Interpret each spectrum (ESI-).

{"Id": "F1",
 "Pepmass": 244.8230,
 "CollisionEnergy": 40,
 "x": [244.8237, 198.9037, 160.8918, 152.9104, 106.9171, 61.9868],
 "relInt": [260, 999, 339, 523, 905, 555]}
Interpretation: Likely inorganic or metal-containing ion. The spectrum may be mixed. Eluted at 777 s.

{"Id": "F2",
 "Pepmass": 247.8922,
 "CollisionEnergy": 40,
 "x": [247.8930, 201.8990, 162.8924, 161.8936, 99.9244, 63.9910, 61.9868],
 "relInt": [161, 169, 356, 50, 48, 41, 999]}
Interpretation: Likely inorganic or metal-containing ion. Eluted at 777 s.

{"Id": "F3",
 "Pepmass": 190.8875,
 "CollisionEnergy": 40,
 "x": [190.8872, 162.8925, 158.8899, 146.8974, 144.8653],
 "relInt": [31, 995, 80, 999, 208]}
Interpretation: Likely inorganic or metal-containing ion. Eluted at 778 s.

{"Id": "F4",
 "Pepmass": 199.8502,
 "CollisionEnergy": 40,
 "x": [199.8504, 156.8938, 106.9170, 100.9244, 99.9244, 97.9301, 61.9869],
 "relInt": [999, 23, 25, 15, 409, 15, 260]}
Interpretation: Likely inorganic or metal-containing ion. Eluted at 779 s.

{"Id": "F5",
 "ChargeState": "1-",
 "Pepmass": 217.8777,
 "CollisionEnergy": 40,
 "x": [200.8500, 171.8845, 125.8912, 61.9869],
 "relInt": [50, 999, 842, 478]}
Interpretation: Likely inorganic or metal-containing ion. Eluted at 779 s.

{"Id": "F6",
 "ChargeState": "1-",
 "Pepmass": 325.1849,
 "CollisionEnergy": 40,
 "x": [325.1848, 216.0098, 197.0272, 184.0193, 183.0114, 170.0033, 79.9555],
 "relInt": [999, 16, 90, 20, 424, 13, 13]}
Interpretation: Tentatively 4-dodecan-6-ylbenzenesulfonic acid, CCCCCCC(CCCCC)c1ccc(S(=O)(=O)O)cc1 or a related isomer (C18H30O3S, [M-H]-). Likely class: Benzene and substituted derivatives. Eluted at 781 s.
Chance of each structure for C18H30O3S [M-H]-: 4-dodecan-3-ylbenzenesulfonic acid, CCCCCCCCCC(CC)c1ccc(S(=O)(=O)O)cc1 (0.30); 4-dodecan-2-ylbenzenesulfonic acid, CCCCCCCCCCC(C)c1ccc(S(=O)(=O)O)cc1 (0.09); 4-dodecan-6-ylbenzenesulfonic acid, CCCCCCC(CCCCC)c1ccc(S(=O)(=O)O)cc1 (0.03); 4-(4,6,8-trimethylnonan-3-yl)benzenesulfonic acid, CCC(c1ccc(S(=O)(=O)O)cc1)C(C)CC(C)CC(C)C (0.03); not listed (0.55)
Peak formulas, by exact mass: 183.0114: C8H7O3S-; 197.0272: C9H9O3S-; 325.1848: C18H29O3S- (precursor)

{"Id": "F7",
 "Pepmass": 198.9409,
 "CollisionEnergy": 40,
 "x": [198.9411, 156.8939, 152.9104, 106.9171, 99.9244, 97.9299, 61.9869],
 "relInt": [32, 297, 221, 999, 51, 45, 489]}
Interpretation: Likely inorganic or metal-containing ion. The spectrum may be mixed. Eluted at 783 s.

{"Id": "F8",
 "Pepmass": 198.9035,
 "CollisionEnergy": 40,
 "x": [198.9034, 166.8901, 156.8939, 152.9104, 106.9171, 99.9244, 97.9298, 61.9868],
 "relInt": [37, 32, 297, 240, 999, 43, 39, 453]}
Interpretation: Likely inorganic or metal-containing ion. Eluted at 784 s.

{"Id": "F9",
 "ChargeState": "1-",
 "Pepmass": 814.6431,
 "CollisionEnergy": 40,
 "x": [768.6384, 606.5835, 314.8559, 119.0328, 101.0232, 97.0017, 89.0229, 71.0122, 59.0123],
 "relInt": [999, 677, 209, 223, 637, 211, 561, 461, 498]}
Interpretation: The ion is C46H88NO10-. Eluted at 787 s.

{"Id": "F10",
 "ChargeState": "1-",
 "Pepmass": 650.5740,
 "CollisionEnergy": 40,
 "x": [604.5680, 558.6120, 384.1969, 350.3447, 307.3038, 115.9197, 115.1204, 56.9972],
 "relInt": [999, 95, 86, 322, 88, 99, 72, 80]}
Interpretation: The ion is C40H76NO5-. A better scan would help confirm this. Eluted at 787 s.
Peak formulas, by exact mass: 56.9972: C2HO2-; 604.5680: C39H74NO3- (loss of CH2O2)

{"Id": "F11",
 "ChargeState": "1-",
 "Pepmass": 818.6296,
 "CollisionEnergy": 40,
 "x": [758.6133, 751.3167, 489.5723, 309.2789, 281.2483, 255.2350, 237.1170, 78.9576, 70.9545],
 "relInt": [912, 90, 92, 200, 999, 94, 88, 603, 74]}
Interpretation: C45H89NO9P-; most likely C44H88NO7P as [M+HCOO]-. No structure assigned. Eluted at 787 s.

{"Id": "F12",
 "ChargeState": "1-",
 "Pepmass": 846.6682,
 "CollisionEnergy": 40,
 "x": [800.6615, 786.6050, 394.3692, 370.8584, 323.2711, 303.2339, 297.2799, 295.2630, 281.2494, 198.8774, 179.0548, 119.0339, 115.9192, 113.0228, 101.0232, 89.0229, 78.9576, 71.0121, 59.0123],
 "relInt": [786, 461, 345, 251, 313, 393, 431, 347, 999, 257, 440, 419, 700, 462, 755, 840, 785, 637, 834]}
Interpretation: The ion is C47H92NO11-. Eluted at 789 s.

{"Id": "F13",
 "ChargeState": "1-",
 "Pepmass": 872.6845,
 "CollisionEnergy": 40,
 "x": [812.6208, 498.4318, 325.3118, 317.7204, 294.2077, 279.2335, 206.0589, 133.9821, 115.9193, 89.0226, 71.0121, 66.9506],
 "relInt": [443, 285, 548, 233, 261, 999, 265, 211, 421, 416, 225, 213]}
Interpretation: C49H94NO11-; most likely C47H91NO9 as [M+CH3COO]-. No structure assigned. Eluted at 789 s.

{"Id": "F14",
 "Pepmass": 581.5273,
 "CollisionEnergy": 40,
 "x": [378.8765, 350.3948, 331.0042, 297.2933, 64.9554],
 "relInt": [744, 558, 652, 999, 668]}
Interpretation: Tentative composition C35H69N2O4-. Some main peaks are unassigned, so the spectrum may be mixed. Eluted at 790 s.

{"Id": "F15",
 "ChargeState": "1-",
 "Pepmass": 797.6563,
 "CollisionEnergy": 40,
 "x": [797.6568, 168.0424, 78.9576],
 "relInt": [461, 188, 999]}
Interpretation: Tentative composition C46H90N2O6P-. Eluted at 790 s.

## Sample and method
Organism or sample type: Mus musculus
MS platform: Thermo Q Exactive Plus Orbitrap
Method: negative ion mode, reversed phase C18
Material: heart
Genotype: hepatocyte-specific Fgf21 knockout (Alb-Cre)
Time: 8 weeks post-surgery
Treatment: transverse aortic constriction
Title: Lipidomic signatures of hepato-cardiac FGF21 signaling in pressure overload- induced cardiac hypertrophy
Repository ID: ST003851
